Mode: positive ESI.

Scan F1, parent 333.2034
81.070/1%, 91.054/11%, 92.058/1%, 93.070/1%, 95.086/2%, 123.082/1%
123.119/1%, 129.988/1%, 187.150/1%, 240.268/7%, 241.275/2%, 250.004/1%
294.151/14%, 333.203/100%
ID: Composition C18H30NaO4+; not identified further. This scan alone may not settle the call. Observed at 309 s.

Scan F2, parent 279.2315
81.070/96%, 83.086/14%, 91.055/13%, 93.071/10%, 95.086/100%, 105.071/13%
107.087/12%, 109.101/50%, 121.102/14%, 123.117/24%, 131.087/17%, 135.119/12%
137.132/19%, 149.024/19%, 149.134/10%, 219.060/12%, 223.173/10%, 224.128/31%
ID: Composition C18H31O2+; not identified further. This scan alone may not settle the call. Observed at 313 s.
Fragment ions: 137.132 = C10H17+; 123.117 = C9H15+; 121.102 = C9H13+; 109.101 = C8H13+; 105.071 = C8H9+; 95.086 = C7H11+; 93.071 = C7H9+; 91.055 = C7H7+; 83.086 = C6H11+; 81.070 = C6H9+

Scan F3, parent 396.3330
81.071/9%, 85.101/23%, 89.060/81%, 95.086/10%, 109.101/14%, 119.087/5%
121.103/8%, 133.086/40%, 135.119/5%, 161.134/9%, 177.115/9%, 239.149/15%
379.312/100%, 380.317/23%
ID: Likely formula C20H42O6 ([M+NH4]+, ion C20H46NO6+). Observed at 313 s.
Fragment ions: 239.149 = C10H23O6+; 133.086 = C6H13O3+; 119.087 = C9H11+; 109.101 = C8H13+; 95.086 = C7H11+; 89.060 = C4H9O2+; 85.101 = C6H13+; 81.071 = C6H9+
Chance of each structure for C20H42O6 [M+NH4]+: 0.45 2-[2-[2-[2-(2-decoxyethoxy)ethoxy]ethoxy]ethoxy]ethanol, CCCCCCCCCCOCCOCCOCCOCCOCCO; 0.07 CCCCCCC(C)CCOCCOCCOCCOCCOCCO; 0.06 CCC(C)CCCCCCOCCOCCOCCOCCOCCO; 0.05 CC(C)CCCC(C)CCOCCOCCOCCOCCOCCO; 0.03 CC(C)CCCCCCCOCCOCCOCCOCCOCCO; 0.34 none of these

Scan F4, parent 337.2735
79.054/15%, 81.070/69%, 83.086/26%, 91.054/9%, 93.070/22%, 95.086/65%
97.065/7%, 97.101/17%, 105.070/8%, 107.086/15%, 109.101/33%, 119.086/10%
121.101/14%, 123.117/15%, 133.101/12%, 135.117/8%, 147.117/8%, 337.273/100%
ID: A weak lead: MG 18:2, C21H38O4, [M+H-H2O]+. Observed at 313 s.
Fragment ions: 337.273 = precursor; 147.117 = C11H15+; 135.117 = C10H15+; 133.101 = C10H13+; 123.117 = C9H15+; 121.101 = C9H13+; 119.086 = C9H11+; 109.101 = C8H13+; 107.086 = C8H11+; 105.070 = C8H9+; 97.101 = C7H13+; 97.065 = C6H9O+; 95.086 = C7H11+; 93.070 = C7H9+; 91.054 = C7H7+; 83.086 = C6H11+; 81.070 = C6H9+; 79.054 = C6H7+

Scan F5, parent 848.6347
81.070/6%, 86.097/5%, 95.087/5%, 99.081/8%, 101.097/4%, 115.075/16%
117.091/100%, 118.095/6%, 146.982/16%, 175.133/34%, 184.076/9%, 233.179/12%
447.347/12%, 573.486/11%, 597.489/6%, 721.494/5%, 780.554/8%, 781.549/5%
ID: Likely CC(O)COC(C)COC(C)COC(C)COC(C)COC(C)COC(C)COC(C)COC(C)COC(C)COC(C)COC(C)COC(C)COC(C)CO (C42H86O15, [M+NH4]+). Likely class: Organooxygen compounds. Observed at 311 s.
Fragment ions: 447.347 = C28H47O4+; 184.076 = C12H10NO+; 175.133 = C9H19O3+; 117.091 = C6H13O2+; 115.075 = C6H11O2+; 99.081 = C6H11O+; 95.087 = C7H11+; 81.070 = C6H9+
Chance of each structure for C42H86O15 [M+NH4]+: 0.75 CC(O)COC(C)COC(C)COC(C)COC(C)COC(C)COC(C)COC(C)COC(C)COC(C)COC(C)COC(C)COC(C)COC(C)CO; 0.25 none of these

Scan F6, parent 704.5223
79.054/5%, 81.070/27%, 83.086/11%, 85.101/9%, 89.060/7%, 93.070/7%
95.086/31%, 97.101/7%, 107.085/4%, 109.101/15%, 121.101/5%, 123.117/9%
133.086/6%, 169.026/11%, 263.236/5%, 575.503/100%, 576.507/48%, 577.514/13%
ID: Likely formula C38H71O8P ([M+NH4]+, ion C38H75NO8P+). Observed at 309 s.
Fragment ions: 575.503 = C37H67O4+; 263.236 = C18H31O+; 169.026 = C4H10O5P+; 123.117 = C9H15+; 121.101 = C9H13+; 109.101 = C8H13+; 107.085 = C8H11+; 97.101 = C7H13+; 95.086 = C7H11+; 93.070 = C7H9+; 85.101 = C6H13+; 83.086 = C6H11+; 81.070 = C6H9+; 79.054 = C6H7+
Chance of each structure for C38H71O8P [M+NH4]+: 0.30 CCCCCC=CCC=CCCCCCCCC(=O)OC(COC(=O)CCCCCCCCCCCCCCC)COP(=O)(O)OC; 0.04 CCCCCC=CCC=CCCCCCCCC(=O)OCC(COP(=O)(O)OC)OC(=O)CCCCCCCCCCCCCCC (in silico); 0.66 none of these

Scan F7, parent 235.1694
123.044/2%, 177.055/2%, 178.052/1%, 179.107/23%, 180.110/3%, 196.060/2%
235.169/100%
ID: Likely 3,5-Ditert-butyl-4-hydroxybenzaldehyde, CC(C)(C)c1cc(C=O)cc(C(C)(C)C)c1O (C15H22O2, [M+H]+). Observed at 312 s.
Fragment ions: 235.169 = precursor; 179.107 = C11H15O2+ from *c1cc(C=O)cc(C(C)(C)C)c1O; 123.044 = C7H7O2+
Chance of each structure for C15H22O2 [M+H]+: 0.90 3,5-Ditert-butyl-4-hydroxybenzaldehyde, CC(C)(C)c1cc(C=O)cc(C(C)(C)C)c1O; 0.05 3,5-Di-tert-butylsalicylaldehyde, CC(C)(C)c1cc(C=O)c(O)c(C(C)(C)C)c1; 0.05 none of these

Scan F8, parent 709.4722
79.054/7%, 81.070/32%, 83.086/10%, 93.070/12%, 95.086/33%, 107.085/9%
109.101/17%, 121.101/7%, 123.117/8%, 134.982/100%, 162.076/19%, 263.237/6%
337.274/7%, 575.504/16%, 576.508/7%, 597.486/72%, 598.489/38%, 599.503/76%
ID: By mass alone: 123.117 C9H15+, 121.101 C9H13+, 109.101 C8H13+, 107.085 C8H11+, 95.086 C7H11+, 93.070 C7H9+, 83.086 C6H11+, 81.070 C6H9+, 79.054 C6H7+. Observed at 312 s.

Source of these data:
Organism or sample type: Zea mays
MS platform: Q-Exactive
Preparation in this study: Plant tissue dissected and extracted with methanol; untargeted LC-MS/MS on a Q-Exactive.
Treatment: untreated control
Extract: methanol
Material: corn plant tissue
Title: Corn-Bacillus Interaction V
